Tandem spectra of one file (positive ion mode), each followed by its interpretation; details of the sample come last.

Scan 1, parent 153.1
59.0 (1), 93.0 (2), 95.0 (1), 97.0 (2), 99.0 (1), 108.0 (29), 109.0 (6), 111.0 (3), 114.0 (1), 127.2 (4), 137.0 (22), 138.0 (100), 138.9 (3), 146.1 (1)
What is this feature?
Best ion formula, uncertain: C10H17O+. The call may need more than this one scan. The spectrum may be mixed. Eluted at 608 s. Collision energy 35.

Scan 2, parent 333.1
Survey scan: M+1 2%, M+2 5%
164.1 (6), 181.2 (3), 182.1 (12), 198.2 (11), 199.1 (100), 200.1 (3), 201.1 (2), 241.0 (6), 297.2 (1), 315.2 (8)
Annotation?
Best ion formula, uncertain: C17H21N2O5+. The call may need more than this one scan. Eluted at 744 s. Collision energy 35.

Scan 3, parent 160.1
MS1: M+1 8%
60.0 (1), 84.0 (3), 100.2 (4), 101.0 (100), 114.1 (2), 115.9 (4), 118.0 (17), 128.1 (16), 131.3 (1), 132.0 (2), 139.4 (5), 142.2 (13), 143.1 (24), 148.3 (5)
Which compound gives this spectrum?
Best ion formula, uncertain: C6H14N3O2+. The call may need more than this one scan. Eluted at 823 s. Collision energy 35.

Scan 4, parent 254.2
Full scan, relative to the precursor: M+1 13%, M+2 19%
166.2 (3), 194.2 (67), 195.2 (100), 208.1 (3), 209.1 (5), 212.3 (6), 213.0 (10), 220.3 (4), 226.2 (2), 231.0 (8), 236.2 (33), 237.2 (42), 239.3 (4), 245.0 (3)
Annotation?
Best ion formula, uncertain: C11H20N5O2+. The call may need more than this one scan. Eluted at 841 s. Collision energy 35.

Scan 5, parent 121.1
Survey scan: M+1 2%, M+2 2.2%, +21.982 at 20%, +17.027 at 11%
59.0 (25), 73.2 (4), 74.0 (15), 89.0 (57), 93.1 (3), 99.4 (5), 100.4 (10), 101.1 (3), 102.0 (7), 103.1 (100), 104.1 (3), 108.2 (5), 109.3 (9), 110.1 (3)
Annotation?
Best ion formula, uncertain: C5H13O3+. The call may need more than this one scan. Eluted at 906 s. Collision energy 35.

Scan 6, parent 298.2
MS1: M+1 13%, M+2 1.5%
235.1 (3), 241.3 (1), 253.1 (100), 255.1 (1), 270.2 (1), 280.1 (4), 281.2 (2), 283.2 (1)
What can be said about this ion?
Best ion formula, uncertain: C12H28NO7+. The call may need more than this one scan. Eluted at 1036 s. Collision energy 35.

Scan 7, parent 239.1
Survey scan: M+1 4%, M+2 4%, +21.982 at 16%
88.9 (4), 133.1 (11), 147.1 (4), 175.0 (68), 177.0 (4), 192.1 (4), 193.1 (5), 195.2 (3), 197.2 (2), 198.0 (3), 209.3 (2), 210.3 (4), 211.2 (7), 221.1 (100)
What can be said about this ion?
Best ion formula, uncertain: C10H15N4O3+. The call may need more than this one scan. Eluted at 1046 s. Collision energy 35.

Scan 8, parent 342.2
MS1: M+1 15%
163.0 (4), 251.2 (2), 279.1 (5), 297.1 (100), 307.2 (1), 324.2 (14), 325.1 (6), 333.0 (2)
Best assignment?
Best ion formula, uncertain: C14H32NO8+. The call may need more than this one scan. Eluted at 1108 s. Collision energy 35.

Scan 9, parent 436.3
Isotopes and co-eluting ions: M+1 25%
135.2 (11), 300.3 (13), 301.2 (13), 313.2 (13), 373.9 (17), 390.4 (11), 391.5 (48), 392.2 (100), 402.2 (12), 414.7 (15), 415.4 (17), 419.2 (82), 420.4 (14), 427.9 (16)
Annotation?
Best ion formula, uncertain: C26H46NO4+. The call may need more than this one scan. Eluted at 1139 s. Collision energy 35.

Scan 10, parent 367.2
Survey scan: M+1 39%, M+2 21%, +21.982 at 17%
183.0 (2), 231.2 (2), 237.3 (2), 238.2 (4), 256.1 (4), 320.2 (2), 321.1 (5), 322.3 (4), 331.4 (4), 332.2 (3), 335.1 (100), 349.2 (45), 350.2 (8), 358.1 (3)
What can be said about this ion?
Best ion formula, uncertain: C17H23N2O7+. The call may need more than this one scan. Eluted at 1171 s. Collision energy 35.
Ranked candidates for C17H22N2O7 [M+H]+: Tryptophan 2-C-mannoside, NC(Cc1c(C2OC(CO)C(O)C(O)C2O)[nH]c2ccccc12)C(=O)O (0.43); O=C(O)C1Cc2c([nH]c3ccccc23)C(C(O)C(O)C(O)C(O)CO)N1 (0.07); 1-beta-D-Glucopyranosyl-L-tryptophan, NC(Cc1cn(C2OC(CO)C(O)C(O)C2O)c2ccccc12)C(=O)O (0.04); none of these (0.46)

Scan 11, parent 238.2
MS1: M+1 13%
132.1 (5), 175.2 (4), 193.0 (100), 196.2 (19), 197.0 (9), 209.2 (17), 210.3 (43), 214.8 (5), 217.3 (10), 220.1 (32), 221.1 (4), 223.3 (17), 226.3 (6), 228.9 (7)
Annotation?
Best ion formula, uncertain: C11H28NO4+. The call may need more than this one scan. Eluted at 1254 s. Collision energy 35.

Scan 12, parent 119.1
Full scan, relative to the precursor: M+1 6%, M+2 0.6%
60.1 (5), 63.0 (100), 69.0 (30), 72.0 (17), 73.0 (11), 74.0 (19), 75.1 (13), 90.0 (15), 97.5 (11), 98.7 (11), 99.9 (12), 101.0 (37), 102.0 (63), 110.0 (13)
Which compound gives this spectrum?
Best ion formula, uncertain: C6H15O2+. The call may need more than this one scan. Eluted at 1262 s. Collision energy 35.

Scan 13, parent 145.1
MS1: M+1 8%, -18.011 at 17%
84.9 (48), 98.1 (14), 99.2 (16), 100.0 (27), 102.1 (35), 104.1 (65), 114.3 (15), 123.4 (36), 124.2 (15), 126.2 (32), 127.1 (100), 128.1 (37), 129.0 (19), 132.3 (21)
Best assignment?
Best ion formula, uncertain: C8H17O2+. The call may need more than this one scan. Eluted at 1396 s. Collision energy 35.

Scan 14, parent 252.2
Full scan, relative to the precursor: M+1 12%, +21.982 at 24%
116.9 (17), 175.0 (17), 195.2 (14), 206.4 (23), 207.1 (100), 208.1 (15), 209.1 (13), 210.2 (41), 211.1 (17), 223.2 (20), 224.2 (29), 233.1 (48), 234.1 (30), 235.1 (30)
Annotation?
Best ion formula, uncertain: C12H30NO4+. The call may need more than this one scan. Eluted at 1665 s. Collision energy 35.

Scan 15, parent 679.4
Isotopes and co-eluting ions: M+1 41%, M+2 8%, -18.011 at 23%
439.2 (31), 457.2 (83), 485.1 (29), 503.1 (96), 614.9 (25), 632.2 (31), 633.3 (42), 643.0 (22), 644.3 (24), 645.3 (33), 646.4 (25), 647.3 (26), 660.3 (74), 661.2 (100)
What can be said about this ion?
Best ion formula, uncertain: C36H55O12+. The call may need more than this one scan. Eluted at 1689 s. Collision energy 35.

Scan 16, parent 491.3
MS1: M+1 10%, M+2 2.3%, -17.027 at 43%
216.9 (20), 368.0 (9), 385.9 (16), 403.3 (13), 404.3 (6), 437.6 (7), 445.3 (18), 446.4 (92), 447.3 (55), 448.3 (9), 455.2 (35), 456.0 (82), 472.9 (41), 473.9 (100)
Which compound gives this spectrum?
Best ion formula, uncertain: C30H39N2O4+. The call may need more than this one scan. Eluted at 1922 s. Collision energy 35.

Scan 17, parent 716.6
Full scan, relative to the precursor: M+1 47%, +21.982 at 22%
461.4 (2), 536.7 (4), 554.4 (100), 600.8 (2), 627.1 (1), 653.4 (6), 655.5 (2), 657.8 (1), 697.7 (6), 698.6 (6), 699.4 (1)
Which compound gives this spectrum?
Best ion formula, uncertain: C40H78NO9+. The call may need more than this one scan. Eluted at 3136 s. Collision energy 35.

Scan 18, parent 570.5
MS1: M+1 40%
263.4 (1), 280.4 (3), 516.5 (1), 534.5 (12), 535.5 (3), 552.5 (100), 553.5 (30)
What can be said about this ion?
Best ion formula, uncertain: C34H68NO5+. The call may need more than this one scan. Eluted at 3243 s. Collision energy 35.

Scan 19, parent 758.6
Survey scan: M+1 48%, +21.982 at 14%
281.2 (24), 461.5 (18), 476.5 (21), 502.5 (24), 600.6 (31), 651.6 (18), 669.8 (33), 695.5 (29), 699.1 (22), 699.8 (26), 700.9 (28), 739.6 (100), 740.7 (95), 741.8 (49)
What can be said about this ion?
Best ion formula, uncertain: C42H81NO8P+. The call may need more than this one scan. Eluted at 3247 s. Collision energy 35.

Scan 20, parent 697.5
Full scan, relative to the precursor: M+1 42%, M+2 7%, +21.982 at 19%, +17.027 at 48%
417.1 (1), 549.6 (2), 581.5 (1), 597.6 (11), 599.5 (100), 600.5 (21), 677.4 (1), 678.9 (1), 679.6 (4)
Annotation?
Best ion formula, uncertain: C39H70O8P+. The call may need more than this one scan. Eluted at 3420 s. Collision energy 35.

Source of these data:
Listed for the study as a whole: Medicago truncatula, blank sample
Instrument: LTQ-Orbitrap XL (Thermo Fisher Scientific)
Sample metadata: treatment: 13C-labeled; cultivar: Jemalong A17; organism: Medicago truncatula; tissue: shoot
Dataset: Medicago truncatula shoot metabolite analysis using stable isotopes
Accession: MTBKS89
